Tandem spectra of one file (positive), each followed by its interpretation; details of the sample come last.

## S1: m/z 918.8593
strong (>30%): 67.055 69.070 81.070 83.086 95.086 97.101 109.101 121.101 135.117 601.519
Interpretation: Small ions: 97.101 C7H13+, 83.086 C6H11+, 81.070 C6H9+, 69.070 C5H9+, 67.055 C5H7+. Observed at 7.5 min.

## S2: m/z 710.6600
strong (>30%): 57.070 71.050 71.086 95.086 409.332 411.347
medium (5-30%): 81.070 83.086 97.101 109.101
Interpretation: Small ions: 97.101 C7H13+, 83.086 C6H11+, 81.070 C6H9+, 71.086 C5H11+, 57.070 C4H9+. Observed at 7.5 min.

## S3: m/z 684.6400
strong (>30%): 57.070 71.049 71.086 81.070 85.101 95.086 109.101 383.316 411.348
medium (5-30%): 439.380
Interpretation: Small ions: 109.101 C8H13+, 85.101 C6H13+, 81.070 C6H9+, 71.086 C5H11+, 57.070 C4H9+. Observed at 7.3 min.

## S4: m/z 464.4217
strong (>30%): 57.070 [C4H9+] 71.086 [C5H11+] 82.990 [H4O3P+] 85.101 [C6H13+]
medium (5-30%): 99.117 [C7H15+] 113.132 [C8H17+] 447.347
weak (<5%): 127.148 183.211
Interpretation: Best ion formula, uncertain: C26H59NO3P+. Another ion of the same compound would help confirm this. Confidence 0.54. Observed at 7.2 min.

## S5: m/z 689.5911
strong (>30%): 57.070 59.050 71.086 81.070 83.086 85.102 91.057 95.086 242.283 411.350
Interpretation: Small ions: 95.086 C7H11+, 85.102 C6H13+, 83.086 C6H11+, 81.070 C6H9+, 71.086 C5H11+, 59.050 C3H7O+, 57.070 C4H9+. Observed at 7.4 min.

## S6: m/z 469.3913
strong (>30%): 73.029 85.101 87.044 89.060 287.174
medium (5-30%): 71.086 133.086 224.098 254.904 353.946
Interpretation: Small ions: 89.060 C4H9O2+, 87.044 C4H7O2+, 85.101 C6H13+, 73.029 C3H5O2+, 71.086 C5H11+. Often a marker: 89.060 (polyethylene glycol unit); isomers are possible. Observed at 7.3 min.

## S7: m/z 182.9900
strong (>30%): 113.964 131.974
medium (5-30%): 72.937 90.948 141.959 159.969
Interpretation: Likely inorganic or metal-containing ion. Confidence 0.80. Observed at 8.7 min.

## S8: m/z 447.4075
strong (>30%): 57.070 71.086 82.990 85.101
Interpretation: Small ions: 85.101 C6H13+, 71.086 C5H11+, 57.070 C4H9+. Observed at 7.3 min.

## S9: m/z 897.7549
strong (>30%): 59.050 [C3H7O+] 67.055 [C5H7+] 69.070 [C5H9+] 81.070 [C6H9+] 83.086 [C6H11+] 87.044 [C4H7O2+] 95.086 [C7H11+] 117.091 [C6H13O2+] 321.240 897.750 [C55H102NaO7+ precursor]
Interpretation: Best ion formula, uncertain: C55H102NaO7+. Observed at 7.6 min.

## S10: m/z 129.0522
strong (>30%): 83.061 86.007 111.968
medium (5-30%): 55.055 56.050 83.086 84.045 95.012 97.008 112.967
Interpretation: Small ions: 84.045 C4H6NO+, 83.061 C4H7N2+, 56.050 C3H6N+. Often a marker: 84.045 (glutamate or glutamine fragment); isomers are possible. Observed at 8.5 min.

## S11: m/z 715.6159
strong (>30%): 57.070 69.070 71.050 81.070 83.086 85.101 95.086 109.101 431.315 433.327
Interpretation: Small ions: 85.101 C6H13+, 83.086 C6H11+, 81.070 C6H9+, 69.070 C5H9+, 57.070 C4H9+. Observed at 7.3 min.

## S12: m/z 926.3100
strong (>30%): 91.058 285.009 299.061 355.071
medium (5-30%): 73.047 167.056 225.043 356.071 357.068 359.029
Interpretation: Not annotated. Observed at 7.3 min.

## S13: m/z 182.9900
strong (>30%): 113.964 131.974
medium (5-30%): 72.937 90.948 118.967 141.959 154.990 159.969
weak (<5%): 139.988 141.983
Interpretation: Likely inorganic or metal-containing ion. Confidence 0.80. Observed at 7.7 min.

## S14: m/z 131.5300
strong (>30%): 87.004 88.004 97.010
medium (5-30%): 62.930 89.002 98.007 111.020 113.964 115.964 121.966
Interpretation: Unknown. Observed at 7.6 min.

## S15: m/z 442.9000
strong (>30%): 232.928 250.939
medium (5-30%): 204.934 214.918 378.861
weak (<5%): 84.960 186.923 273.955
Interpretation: Likely inorganic or metal-containing ion. Confidence 0.80. Observed at 7.9 min.

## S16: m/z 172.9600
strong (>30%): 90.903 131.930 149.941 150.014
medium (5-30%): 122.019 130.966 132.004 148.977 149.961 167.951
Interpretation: Likely inorganic or metal-containing ion. Confidence 0.80. Observed at 9.0 min.

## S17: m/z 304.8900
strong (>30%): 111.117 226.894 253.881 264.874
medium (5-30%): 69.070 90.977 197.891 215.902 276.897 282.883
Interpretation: Likely inorganic or metal-containing ion. Confidence 0.80. Observed at 8.4 min.

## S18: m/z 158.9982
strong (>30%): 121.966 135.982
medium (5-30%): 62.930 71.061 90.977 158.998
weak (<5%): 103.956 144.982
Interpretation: Likely inorganic or metal-containing ion. Confidence 0.80. Observed at 7.3 min.

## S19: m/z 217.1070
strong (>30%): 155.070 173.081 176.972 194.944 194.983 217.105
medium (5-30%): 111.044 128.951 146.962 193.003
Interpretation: Best ion formula, uncertain: C10H17O5+. This spectrum alone may not be enough to confirm it. Much of the strong signal is not assigned to this ion. Observed at 8.4 min.

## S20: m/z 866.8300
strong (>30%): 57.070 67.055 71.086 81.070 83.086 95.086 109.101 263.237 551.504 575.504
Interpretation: Small ions: 83.086 C6H11+, 81.070 C6H9+, 71.086 C5H11+, 67.055 C5H7+, 57.070 C4H9+. Observed at 7.5 min.

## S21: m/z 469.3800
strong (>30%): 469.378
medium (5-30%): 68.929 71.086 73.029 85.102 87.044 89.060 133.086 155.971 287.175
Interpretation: Best ion formula, uncertain: C26H55NaO3P+. This scan alone may not settle the call. Observed at 7.2 min.

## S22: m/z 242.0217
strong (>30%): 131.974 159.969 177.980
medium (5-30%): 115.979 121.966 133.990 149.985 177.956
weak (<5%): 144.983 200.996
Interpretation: Likely inorganic or metal-containing ion. Confidence 0.80. Observed at 8.3 min.

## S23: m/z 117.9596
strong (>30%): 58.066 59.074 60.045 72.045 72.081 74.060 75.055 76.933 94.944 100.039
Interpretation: No annotation. Observed at 8.6 min.

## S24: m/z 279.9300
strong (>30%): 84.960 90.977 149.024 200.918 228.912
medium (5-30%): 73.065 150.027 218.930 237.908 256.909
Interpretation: Likely inorganic or metal-containing ion. Confidence 0.80. Observed at 8.3 min.

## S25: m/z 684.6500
strong (>30%): 57.070 [C4H9+] 71.086 [C5H11+] 81.070 [C6H9+] 95.086 [C7H11+] 99.081 [C6H11O+] 109.102 [C8H13+] 411.348 551.505
medium (5-30%): 57.034 [C3H5O+] 59.050 [C3H7O+]
Interpretation: Best ion formula, uncertain: C42H86NO5+. Confidence 0.60. Observed at 7.6 min.

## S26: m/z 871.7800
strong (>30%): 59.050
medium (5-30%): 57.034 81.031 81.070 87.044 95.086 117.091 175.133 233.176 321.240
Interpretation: Small ions: 95.086 C7H11+, 87.044 C4H7O2+, 81.070 C6H9+, 59.050 C3H7O+, 57.034 C3H5O+. Observed at 7.2 min.

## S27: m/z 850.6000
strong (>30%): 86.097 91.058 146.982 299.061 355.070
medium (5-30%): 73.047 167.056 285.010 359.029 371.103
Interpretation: Small ions: 86.097 C5H12N+. Often a marker: 86.097 (leucine or isoleucine immonium); isomers are possible. Observed at 7.6 min.

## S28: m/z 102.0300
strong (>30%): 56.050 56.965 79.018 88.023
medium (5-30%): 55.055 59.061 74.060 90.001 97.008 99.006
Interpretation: No annotation. Observed at 9.0 min.

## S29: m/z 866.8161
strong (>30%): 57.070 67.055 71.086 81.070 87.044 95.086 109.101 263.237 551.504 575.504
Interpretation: Small ions: 109.101 C8H13+, 87.044 C4H7O2+, 81.070 C6H9+, 71.086 C5H11+, 67.055 C5H7+, 57.070 C4H9+. Observed at 7.3 min.

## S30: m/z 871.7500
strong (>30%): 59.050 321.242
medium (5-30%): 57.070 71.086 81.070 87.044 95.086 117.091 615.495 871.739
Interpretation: Best ion formula, uncertain: C55H100NO6+. Observed at 7.3 min.

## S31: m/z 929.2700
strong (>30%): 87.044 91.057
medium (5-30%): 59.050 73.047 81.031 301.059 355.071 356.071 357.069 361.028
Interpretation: Small ions: 87.044 C4H7O2+, 59.050 C3H7O+. Observed at 7.5 min.

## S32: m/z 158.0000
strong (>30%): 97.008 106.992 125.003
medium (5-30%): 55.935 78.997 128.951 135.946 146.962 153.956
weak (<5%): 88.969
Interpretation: Likely inorganic or metal-containing ion. This scan alone may not settle the call. Confidence 0.78. Observed at 8.8 min.

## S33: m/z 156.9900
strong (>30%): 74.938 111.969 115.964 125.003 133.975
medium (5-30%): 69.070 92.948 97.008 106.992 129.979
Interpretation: Likely inorganic or metal-containing ion. Confidence 0.80. Observed at 8.6 min.

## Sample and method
Mass spectrometer: Q Exactive
Method: C18 positive ESI, Q Exactive
Run type: blank
Title: Amerindians UrbanizationGradient
Keywords: feces, urine, skin, urban
MassIVE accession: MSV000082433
